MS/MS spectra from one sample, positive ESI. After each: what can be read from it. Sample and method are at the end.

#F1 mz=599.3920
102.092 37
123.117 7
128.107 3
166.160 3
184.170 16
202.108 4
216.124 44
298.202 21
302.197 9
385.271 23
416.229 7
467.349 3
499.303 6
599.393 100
By mass alone: 166.160 C11H20N+, 128.107 C7H14NO+, 123.117 C9H15+, 102.092 C5H12NO+. Ranked ion formulas (unconfirmed): C31H55N2O9+ 0.36. RT 4.4 min.

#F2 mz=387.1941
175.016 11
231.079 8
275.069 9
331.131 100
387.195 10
Losses from the precursor: C4H8 to 331.131. Ranked ion formulas (unconfirmed): C19H32O6P+ 0.56. The first would be C19H31O6P as [M+H]+. Under C19H32O6P+: fragments: 331.131 C15H24O6P+, 275.069 C11H16O6P+, 231.079 C10H16O4P+, 175.016 C6H8O4P+. RT 4.4 min.

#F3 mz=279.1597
95.086 12 C7H11+ loss of C9H12O4
109.101 17 C8H13+ loss of C8H10O4
121.102 7 C9H13+ loss of C7H10O4
123.081 11 C8H11O+ loss of C8H12O3
123.117 11 C9H15+ loss of C7H8O4
135.117 8 C10H15+ loss of C6H8O4
137.097 15 C9H13O+ loss of C7H10O3
149.024 100 C8H5O3+ loss of C8H18O
151.112 8 C10H15O+ loss of C6H8O3
219.139 7 C14H19O2+ loss of C2H4O2
261.149 10 C16H21O3+ loss of H2O
261.188 12
261.223 14
279.156 60 C16H23O4+ precursor
Ion C16H23O4+, likely [M+H]+ of C16H22O4; structure open. (p = 1.00). RT 4.8 min.
Candidates for C16H22O4 [M+H]+, with the chance of each: Dibutyl phthalate, CCCCOC(=O)c1ccccc1C(=O)OCCCC: 0.16 | Octyl hydrogen phthalate, CCCCCCCCOC(=O)c1ccccc1C(=O)O: 0.07 | MEHP, CCCCC(CC)COC(=O)c1ccccc1C(=O)O: 0.06 | Diisobutyl phthalate, CC(C)COC(=O)c1ccccc1C(=O)OCC(C)C: 0.06 | Di-tert-butyl phthalate, CC(C)(C)OC(=O)c1ccccc1C(=O)OC(C)(C)C: 0.03 | something else: 0.62

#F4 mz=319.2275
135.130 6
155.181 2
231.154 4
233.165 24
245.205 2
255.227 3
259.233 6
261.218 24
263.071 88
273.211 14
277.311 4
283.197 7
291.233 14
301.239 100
Tentative composition C20H31O3+. Some main peaks are unassigned, so the spectrum may be mixed. RT 5.3 min.

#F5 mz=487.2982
319.110 19 C17H20O4P+ loss of C12H24
375.173 100 C21H28O4P+ loss of C8H16
431.236 15 C25H36O4P+ loss of C4H8
[M+H]+ of C29H43O4P; best candidate, uncertain: CC(C)(C)c1cc2c(c(C(C)(C)C)c1)OP(=O)(O)Oc1c(cc(C(C)(C)C)cc1C(C)(C)C)C2. Likely class: Organic phosphoric acids and derivatives. (p = 0.54). RT 5.4 min.
Candidates for C29H43O4P [M+H]+, with the chance of each: CC(C)(C)c1cc2c(c(C(C)(C)C)c1)OP(=O)(O)Oc1c(cc(C(C)(C)C)cc1C(C)(C)C)C2: 0.54 | CC(C)(C)c1ccc2c(C(C)(C)C)c1Cc1c(C(C)(C)C)ccc(c1C(C)(C)C)OP(=O)(O)O2: 0.04 | COP1(=O)Oc2c(cc(C(C)(C)C)cc2C(C)(C)C)-c2cc(C(C)(C)C)cc(C(C)(C)C)c2O1: 0.04 | CC(C)(C)c1cc2c(c(C(C)(C)C)c1)Cc1c(cc(C(C)(C)C)cc1C(C)(C)C)OP(=O)(O)O2: 0.04 | something else: 0.34

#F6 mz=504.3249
217.099 10 C10H18O3P+
218.104 3
319.111 5
354.192 2
375.173 100 C21H28O4P+ loss of C8H19N
431.236 74 C25H36O4P+ loss of C4H11N
447.171 6
448.174 8
487.299 21 C29H44O4P+ loss of NH3
Tentative composition C29H47NO4P+. (p = 0.59). RT 5.4 min.
Candidates for C29H43O4P [M+NH4]+, with the chance of each: CC(C)(C)c1cc2c(c(C(C)(C)C)c1)OP(=O)(O)Oc1c(cc(C(C)(C)C)cc1C(C)(C)C)C2: 0.47 | something else: 0.53

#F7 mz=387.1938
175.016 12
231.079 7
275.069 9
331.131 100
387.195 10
Losses from the precursor: C4H8 to 331.131. Ranked ion formulas (unconfirmed): C19H32O6P+ 0.56. The first would be C19H31O6P as [M+H]+. Under C19H32O6P+: assigned ions: 331.131 C15H24O6P+, 275.069 C11H16O6P+, 231.079 C10H16O4P+, 175.016 C6H8O4P+. RT 4.6 min.

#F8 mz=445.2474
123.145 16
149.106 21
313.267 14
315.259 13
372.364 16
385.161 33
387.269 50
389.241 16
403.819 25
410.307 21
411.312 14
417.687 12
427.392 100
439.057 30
Unassigned. RT 4.4 min.

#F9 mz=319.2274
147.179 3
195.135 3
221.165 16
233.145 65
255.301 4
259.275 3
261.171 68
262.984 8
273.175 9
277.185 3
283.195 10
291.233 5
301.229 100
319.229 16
Tentative composition C20H31O3+. Some main peaks are unassigned, so the spectrum may be mixed. RT 4.8 min.

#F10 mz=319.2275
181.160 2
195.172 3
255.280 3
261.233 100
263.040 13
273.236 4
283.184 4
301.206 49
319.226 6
Composition C20H31O3+; not identified further. A better scan would help confirm this. Some main peaks are unassigned, so the spectrum may be mixed. RT 5.1 min.

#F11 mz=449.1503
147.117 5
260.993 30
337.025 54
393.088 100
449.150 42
Losses from the precursor: C4H8 to 393.088. Ranked ion formulas (unconfirmed): C19H31O8P2+ 0.19; C20H25N4O6S+ 0.12. RT 4.9 min.

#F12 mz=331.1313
101.060 6 C5H9O2+
175.016 63 C6H8O4P+ loss of C9H16O2
181.027 2
227.048 6 C10H12O4P+ loss of C5H12O2
231.079 20 C10H16O4P+ loss of C5H8O2
275.069 18 C11H16O6P+ loss of C4H8
331.132 100 C15H24O6P+ precursor
Tentative composition C15H24O6P+. (p = 0.50). RT 4.4 min.
Candidates for C15H23O6P [M+H]+, with the chance of each: CCCCOP(=O)(OCC1(CO)COC1)Oc1ccccc1 (in silico): 0.15 | something else: 0.85

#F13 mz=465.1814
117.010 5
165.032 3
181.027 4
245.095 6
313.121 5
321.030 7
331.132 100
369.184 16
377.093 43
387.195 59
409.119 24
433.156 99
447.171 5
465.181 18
Losses from the precursor: CH4O to 433.156, C4H8 to 409.119. RT 4.3 min.

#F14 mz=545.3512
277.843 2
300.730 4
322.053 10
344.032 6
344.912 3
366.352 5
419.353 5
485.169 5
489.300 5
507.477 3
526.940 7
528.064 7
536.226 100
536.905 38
Tentative composition C31H50N2O4P+. Another ion of the same compound would help confirm this. Some main peaks are unassigned, so the spectrum may be mixed. RT 5.2 min.

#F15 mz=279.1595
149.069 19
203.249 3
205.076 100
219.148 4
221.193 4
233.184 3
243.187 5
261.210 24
Composition C16H23O4+; not identified further. A better scan would help confirm this. Some main peaks are unassigned, so the spectrum may be mixed. RT 5.5 min.

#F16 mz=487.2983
319.110 19 C17H20O4P+ loss of C12H24
375.173 100 C21H28O4P+ loss of C8H16
431.236 15 C25H36O4P+ loss of C4H8
[M+H]+ of C29H43O4P; best candidate, uncertain: CC(C)(C)c1cc2c(c(C(C)(C)C)c1)OP(=O)(O)Oc1c(cc(C(C)(C)C)cc1C(C)(C)C)C2. Likely class: Organic phosphoric acids and derivatives. (p = 0.54). RT 5.0 min.
Candidates for C29H43O4P [M+H]+, with the chance of each: CC(C)(C)c1cc2c(c(C(C)(C)C)c1)OP(=O)(O)Oc1c(cc(C(C)(C)C)cc1C(C)(C)C)C2: 0.54 | CC(C)(C)c1ccc2c(C(C)(C)C)c1Cc1c(C(C)(C)C)ccc(c1C(C)(C)C)OP(=O)(O)O2: 0.04 | COP1(=O)Oc2c(cc(C(C)(C)C)cc2C(C)(C)C)-c2cc(C(C)(C)C)cc(C(C)(C)C)c2O1: 0.04 | CC(C)(C)c1cc2c(c(C(C)(C)C)c1)Cc1c(cc(C(C)(C)C)cc1C(C)(C)C)OP(=O)(O)O2: 0.04 | something else: 0.34

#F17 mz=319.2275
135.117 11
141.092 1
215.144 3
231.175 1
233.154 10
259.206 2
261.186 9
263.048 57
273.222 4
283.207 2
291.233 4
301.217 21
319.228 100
Composition C20H31O3+; not identified further. RT 5.3 min.

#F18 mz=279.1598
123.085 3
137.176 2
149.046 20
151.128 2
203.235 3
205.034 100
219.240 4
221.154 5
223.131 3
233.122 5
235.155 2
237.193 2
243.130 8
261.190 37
Composition C16H23O4+; not identified further. A better scan would help confirm this. Some main peaks are unassigned, so the spectrum may be mixed. RT 5.1 min.

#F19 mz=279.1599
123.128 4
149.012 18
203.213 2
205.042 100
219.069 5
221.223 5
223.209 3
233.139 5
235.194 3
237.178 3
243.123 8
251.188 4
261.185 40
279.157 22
Composition C16H23O4+; not identified further. A better scan would help confirm this. Some main peaks are unassigned, so the spectrum may be mixed. RT 4.9 min.

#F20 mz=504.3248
319.110 5 C17H20O4P+ loss of C12H27N
375.173 100 C21H28O4P+ loss of C8H19N
431.236 74 C25H36O4P+ loss of C4H11N
487.299 20 C29H44O4P+ loss of NH3
Tentative composition C29H47NO4P+. (p = 0.59). RT 5.6 min.
Candidates for C29H43O4P [M+NH4]+, with the chance of each: CC(C)(C)c1cc2c(c(C(C)(C)C)c1)OP(=O)(O)Oc1c(cc(C(C)(C)C)cc1C(C)(C)C)C2: 0.47 | something else: 0.53

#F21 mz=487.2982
319.110 19 C17H20O4P+ loss of C12H24
375.173 100 C21H28O4P+ loss of C8H16
431.236 15 C25H36O4P+ loss of C4H8
[M+H]+ of C29H43O4P; best candidate, uncertain: CC(C)(C)c1cc2c(c(C(C)(C)C)c1)OP(=O)(O)Oc1c(cc(C(C)(C)C)cc1C(C)(C)C)C2. Likely class: Organic phosphoric acids and derivatives. (p = 0.54). RT 5.6 min.
Candidates for C29H43O4P [M+H]+, with the chance of each: CC(C)(C)c1cc2c(c(C(C)(C)C)c1)OP(=O)(O)Oc1c(cc(C(C)(C)C)cc1C(C)(C)C)C2: 0.54 | CC(C)(C)c1ccc2c(C(C)(C)C)c1Cc1c(C(C)(C)C)ccc(c1C(C)(C)C)OP(=O)(O)O2: 0.04 | COP1(=O)Oc2c(cc(C(C)(C)C)cc2C(C)(C)C)-c2cc(C(C)(C)C)cc(C(C)(C)C)c2O1: 0.04 | CC(C)(C)c1cc2c(c(C(C)(C)C)c1)Cc1c(cc(C(C)(C)C)cc1C(C)(C)C)OP(=O)(O)O2: 0.04 | something else: 0.34

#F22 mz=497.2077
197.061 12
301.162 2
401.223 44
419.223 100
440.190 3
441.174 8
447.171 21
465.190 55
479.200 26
Tentative composition C25H30ClN6O3+. A better scan would help confirm this. RT 4.3 min.

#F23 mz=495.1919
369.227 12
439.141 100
Ranked ion formulas (unconfirmed): C22H31N4O7S+ 0.11. RT 4.4 min.

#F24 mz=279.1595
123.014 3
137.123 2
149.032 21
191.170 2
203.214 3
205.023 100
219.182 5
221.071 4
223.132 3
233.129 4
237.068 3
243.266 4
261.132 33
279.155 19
Composition C16H23O4+; not identified further. A better scan would help confirm this. Some main peaks are unassigned, so the spectrum may be mixed. RT 5.3 min.

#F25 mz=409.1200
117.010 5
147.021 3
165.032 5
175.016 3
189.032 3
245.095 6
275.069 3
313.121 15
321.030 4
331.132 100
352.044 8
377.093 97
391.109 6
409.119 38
Reads as metal adduct ion. (p = 0.80). RT 4.3 min.

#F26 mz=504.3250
217.099 2
319.110 5 C17H20O4P+ loss of C12H27N
375.173 100 C21H28O4P+ loss of C8H19N
431.236 56 C25H36O4P+ loss of C4H11N
487.299 13 C29H44O4P+ loss of NH3
Tentative composition C29H47NO4P+. (p = 0.59). RT 5.1 min.
Candidates for C29H43O4P [M+NH4]+, with the chance of each: CC(C)(C)c1cc2c(c(C(C)(C)C)c1)OP(=O)(O)Oc1c(cc(C(C)(C)C)cc1C(C)(C)C)C2: 0.47 | something else: 0.53

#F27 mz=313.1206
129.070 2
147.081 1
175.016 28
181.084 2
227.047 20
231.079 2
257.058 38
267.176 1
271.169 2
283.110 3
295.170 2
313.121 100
Losses from the precursor: C4H8 to 257.058. Ranked ion formulas (unconfirmed): C15H22O5P+ 0.69; C20H18NaO2+ 0.18. The first would be C15H21O5P as [M+H]+. Under C15H22O5P+: peaks explained: 283.110 C14H20O4P+, 257.058 C11H14O5P+, 231.079 C10H16O4P+, 227.047 C10H12O4P+, 175.016 C6H8O4P+, 129.070 C10H9+. RT 4.8 min.

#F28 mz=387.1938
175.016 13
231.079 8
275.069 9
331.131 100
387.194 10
Losses from the precursor: C4H8 to 331.131. Ranked ion formulas (unconfirmed): C19H32O6P+ 0.53. The first would be C19H31O6P as [M+H]+. Under C19H32O6P+: fragment formulas: 331.131 C15H24O6P+, 275.069 C11H16O6P+, 231.079 C10H16O4P+, 175.016 C6H8O4P+. RT 4.7 min.

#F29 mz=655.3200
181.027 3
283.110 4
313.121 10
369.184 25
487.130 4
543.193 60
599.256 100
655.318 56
Losses from the precursor: C4H8 to 599.256. Ranked ion formulas (unconfirmed): C40H48O6P+ 0.30. RT 5.2 min.

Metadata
Organism or sample type: Homo sapiens
Instrument: LTQ Velos ETD
Preparation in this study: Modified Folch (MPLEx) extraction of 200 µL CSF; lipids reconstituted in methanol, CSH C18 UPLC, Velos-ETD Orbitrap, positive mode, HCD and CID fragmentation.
Material: cerebrospinal fluid
Method: lipidomics LC-MS/MS positive mode
Clinical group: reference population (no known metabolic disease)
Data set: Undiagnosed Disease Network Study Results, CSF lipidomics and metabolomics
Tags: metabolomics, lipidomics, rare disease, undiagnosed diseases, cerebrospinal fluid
